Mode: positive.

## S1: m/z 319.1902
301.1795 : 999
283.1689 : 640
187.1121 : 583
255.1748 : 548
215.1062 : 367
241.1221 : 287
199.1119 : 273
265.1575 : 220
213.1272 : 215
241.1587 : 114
Formula: undetermined. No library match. RT 4.2 min.

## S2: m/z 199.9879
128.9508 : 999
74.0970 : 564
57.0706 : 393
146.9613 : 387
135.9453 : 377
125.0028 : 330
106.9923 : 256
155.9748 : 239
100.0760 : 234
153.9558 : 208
Likely iron adduct ion: FeC5H8N2O3+. RT 4.2 min.

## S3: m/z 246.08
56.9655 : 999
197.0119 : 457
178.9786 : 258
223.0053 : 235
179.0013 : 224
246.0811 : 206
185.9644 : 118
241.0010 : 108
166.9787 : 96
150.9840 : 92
Formula: undetermined. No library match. RT 4.2 min.

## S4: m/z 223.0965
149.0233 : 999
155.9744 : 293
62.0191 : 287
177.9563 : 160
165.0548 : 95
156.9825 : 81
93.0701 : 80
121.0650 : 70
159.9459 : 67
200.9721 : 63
Small ions: 149.0233 C8H5O3+, 121.0650 C8H9O+, 93.0701 C7H9+. Often a marker: 149.0233 (phthalate); isomers are possible. Formula: undetermined. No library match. RT 4.2 min.

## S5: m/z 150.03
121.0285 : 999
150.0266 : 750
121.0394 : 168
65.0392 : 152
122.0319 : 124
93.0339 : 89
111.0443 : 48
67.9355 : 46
Small ions: 93.0339 C6H5O+. Formula: undetermined. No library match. RT 4.2 min.

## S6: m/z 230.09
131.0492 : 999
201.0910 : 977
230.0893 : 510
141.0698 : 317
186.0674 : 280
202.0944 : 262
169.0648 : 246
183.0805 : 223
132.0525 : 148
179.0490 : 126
Likely Desmethoxyyangonin, COc1cc(C=Cc2ccccc2)oc(=O)c1 (C14H12O3, [M+H]+). Class: Kavalactones. The selected precursor is its M+1 isotope peak. RT 4.2 min.

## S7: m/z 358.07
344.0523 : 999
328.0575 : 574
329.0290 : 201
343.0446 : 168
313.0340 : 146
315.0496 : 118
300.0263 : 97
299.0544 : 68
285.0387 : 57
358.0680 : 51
Likely iron adduct ion: FeC14H22O7+. RT 4.3 min.

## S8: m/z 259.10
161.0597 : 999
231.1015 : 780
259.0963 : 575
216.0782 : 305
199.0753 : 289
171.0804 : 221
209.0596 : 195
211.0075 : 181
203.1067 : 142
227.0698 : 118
Likely calcium adduct ion: CaC14H19O2+. RT 4.3 min.

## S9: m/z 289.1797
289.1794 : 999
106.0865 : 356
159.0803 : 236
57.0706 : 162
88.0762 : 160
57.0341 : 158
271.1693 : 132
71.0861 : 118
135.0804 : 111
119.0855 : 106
Small ions: 135.0804 C9H11O+, 119.0855 C9H11+, 88.0762 C4H10NO+, 71.0861 C5H11+. Formula: undetermined. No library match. RT 4.3 min.

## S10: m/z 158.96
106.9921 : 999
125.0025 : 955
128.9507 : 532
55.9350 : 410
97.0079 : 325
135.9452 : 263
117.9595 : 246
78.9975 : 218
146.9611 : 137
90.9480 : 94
Likely calcium adduct ion: CaC4H2NO2Na+. RT 4.3 min.

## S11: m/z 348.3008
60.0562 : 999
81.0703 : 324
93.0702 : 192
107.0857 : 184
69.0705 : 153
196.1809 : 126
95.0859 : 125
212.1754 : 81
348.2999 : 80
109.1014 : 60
Small ions: 109.1014 C8H13+, 107.0857 C8H11+, 95.0859 C7H11+, 93.0702 C7H9+, 81.0703 C6H9+. Formula: undetermined. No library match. RT 4.3 min.

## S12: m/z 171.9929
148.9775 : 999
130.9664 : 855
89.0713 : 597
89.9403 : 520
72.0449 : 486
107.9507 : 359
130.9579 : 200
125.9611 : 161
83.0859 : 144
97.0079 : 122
Reads as inorganic or metal-containing ion. RT 4.4 min.

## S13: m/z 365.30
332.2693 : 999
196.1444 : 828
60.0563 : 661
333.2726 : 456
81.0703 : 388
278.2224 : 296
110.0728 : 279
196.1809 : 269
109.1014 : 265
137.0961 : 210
Small ions: 137.0961 C9H13O+, 109.1014 C8H13+, 81.0703 C6H9+. Formula: undetermined. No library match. RT 4.4 min.

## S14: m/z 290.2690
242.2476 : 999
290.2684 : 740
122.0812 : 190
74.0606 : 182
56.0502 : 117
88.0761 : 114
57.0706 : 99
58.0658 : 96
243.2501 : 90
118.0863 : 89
Small ions: 122.0812 C4H12NO3+, 118.0863 C5H12NO2+, 88.0761 C4H10NO+, 74.0606 C3H8NO+. Formula: undetermined. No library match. RT 4.4 min.

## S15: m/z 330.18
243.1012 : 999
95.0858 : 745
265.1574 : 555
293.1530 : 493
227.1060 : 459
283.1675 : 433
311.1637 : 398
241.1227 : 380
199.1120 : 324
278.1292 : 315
Small ions: 95.0858 C7H11+. Formula: undetermined. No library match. RT 4.4 min.

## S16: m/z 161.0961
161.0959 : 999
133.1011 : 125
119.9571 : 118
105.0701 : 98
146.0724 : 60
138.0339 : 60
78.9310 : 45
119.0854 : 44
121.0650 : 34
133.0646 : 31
Small ions: 133.1011 C10H13+, 133.0646 C9H9O+, 121.0650 C8H9O+, 119.0854 C9H11+, 105.0701 C8H9+. Formula: undetermined. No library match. RT 4.4 min.

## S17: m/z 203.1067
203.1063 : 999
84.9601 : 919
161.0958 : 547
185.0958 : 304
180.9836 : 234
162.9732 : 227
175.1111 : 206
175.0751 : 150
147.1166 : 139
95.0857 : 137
Small ions: 95.0857 C7H11+. Formula: undetermined. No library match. RT 4.4 min.

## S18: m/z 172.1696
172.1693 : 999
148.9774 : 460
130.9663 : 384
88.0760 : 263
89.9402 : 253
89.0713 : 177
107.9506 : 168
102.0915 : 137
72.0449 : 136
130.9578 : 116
Small ions: 102.0915 C5H12NO+, 88.0760 C4H10NO+, 72.0449 C3H6NO+. Formula: undetermined. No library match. RT 4.4 min.

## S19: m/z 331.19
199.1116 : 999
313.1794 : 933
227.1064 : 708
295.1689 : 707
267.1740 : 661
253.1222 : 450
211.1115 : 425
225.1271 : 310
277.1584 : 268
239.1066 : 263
Formula: undetermined. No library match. RT 4.4 min.

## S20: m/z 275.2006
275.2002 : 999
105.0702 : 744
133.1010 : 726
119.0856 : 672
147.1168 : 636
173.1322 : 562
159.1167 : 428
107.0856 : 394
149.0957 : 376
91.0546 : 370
Small ions: 147.1168 C11H15+, 133.1010 C10H13+, 119.0856 C9H11+, 107.0856 C8H11+, 105.0702 C8H9+, 91.0546 C7H7+. Often a marker: 91.0546 (benzyl or tropylium); isomers are possible. Formula: undetermined. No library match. RT 4.4 min.

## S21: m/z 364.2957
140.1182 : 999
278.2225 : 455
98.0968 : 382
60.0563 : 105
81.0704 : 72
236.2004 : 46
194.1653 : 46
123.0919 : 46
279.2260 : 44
Small ions: 140.1182 C7H14N3+, 98.0968 C6H12N+, 81.0704 C6H9+. Formula: undetermined. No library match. RT 4.4 min.

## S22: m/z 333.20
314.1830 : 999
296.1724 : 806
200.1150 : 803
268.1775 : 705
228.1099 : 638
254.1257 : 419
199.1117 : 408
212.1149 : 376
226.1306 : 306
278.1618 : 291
Formula: undetermined. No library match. RT 4.4 min.

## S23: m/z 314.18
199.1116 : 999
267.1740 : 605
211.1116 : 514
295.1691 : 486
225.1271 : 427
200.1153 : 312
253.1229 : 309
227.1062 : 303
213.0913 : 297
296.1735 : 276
Formula: undetermined. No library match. RT 4.4 min.

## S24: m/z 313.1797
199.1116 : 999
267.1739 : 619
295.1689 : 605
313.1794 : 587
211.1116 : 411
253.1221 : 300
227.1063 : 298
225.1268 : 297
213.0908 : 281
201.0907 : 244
Formula: undetermined. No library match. RT 4.4 min.

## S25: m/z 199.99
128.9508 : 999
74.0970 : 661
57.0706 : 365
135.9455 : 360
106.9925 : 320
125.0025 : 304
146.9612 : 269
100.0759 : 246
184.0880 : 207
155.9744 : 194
Likely iron adduct ion: FeC4H13O3Cl+. RT 4.4 min.

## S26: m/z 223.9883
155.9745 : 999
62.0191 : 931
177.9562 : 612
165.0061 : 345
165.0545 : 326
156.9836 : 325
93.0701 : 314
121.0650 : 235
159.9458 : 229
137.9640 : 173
Reads as inorganic or metal-containing ion. RT 4.5 min.

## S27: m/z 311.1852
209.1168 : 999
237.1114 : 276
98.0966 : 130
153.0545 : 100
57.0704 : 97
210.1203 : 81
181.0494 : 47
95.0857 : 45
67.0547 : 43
Small ions: 153.0545 C8H9O3+, 98.0966 C6H12N+, 57.0704 C4H9+. Formula: undetermined. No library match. RT 4.5 min.

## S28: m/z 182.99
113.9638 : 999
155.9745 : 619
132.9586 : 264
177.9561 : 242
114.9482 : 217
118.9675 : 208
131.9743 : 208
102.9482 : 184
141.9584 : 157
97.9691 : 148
Reads as inorganic or metal-containing ion. RT 4.5 min.

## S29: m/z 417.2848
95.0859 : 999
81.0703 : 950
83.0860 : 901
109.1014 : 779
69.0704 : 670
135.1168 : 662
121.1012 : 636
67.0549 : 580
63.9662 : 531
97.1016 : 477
Small ions: 135.1168 C10H15+, 121.1012 C9H13+, 109.1014 C8H13+, 97.1016 C7H13+, 95.0859 C7H11+, 83.0860 C6H11+, 81.0703 C6H9+, 69.0704 C5H9+. Formula: undetermined. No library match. RT 4.5 min.

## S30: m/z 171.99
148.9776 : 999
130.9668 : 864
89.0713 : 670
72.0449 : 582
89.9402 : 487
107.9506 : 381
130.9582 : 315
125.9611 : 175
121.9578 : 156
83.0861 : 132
Reads as inorganic or metal-containing ion. RT 4.5 min.

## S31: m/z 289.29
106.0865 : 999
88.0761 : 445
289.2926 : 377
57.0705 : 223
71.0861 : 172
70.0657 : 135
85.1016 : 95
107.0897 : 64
Small ions: 88.0761 C4H10NO+, 85.1016 C6H13+, 71.0861 C5H11+, 70.0657 C4H8N+. Formula: undetermined. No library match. RT 4.5 min.

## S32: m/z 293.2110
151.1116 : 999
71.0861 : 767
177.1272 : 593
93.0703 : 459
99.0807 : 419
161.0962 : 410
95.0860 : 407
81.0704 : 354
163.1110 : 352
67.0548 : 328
Small ions: 151.1116 C10H15O+, 99.0807 C6H11O+, 95.0860 C7H11+, 93.0703 C7H9+, 81.0704 C6H9+, 71.0861 C5H11+, 67.0548 C5H7+. Formula: undetermined. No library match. RT 4.5 min.

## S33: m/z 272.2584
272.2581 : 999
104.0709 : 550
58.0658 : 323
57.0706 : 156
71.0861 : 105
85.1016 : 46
Small ions: 104.0709 C4H10NO2+, 85.1016 C6H13+, 71.0861 C5H11+. Formula: undetermined. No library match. RT 4.5 min.

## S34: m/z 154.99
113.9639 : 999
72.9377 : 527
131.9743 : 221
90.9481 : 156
Reads as inorganic or metal-containing ion. RT 4.5 min.

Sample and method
Organism or sample type: Euphorbiaceae
MS platform: Q-Exactive Plus
Study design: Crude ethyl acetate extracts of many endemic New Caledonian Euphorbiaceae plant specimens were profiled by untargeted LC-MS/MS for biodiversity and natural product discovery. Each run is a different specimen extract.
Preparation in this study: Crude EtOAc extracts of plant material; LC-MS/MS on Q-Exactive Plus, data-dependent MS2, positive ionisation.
This injection: method: Q-Exactive Plus, ddMS2, positive mode; material: plant crude extract; extract: ethyl acetate; setting: New Caledonia
Project: New Caledonian Euphorbiaceae part2
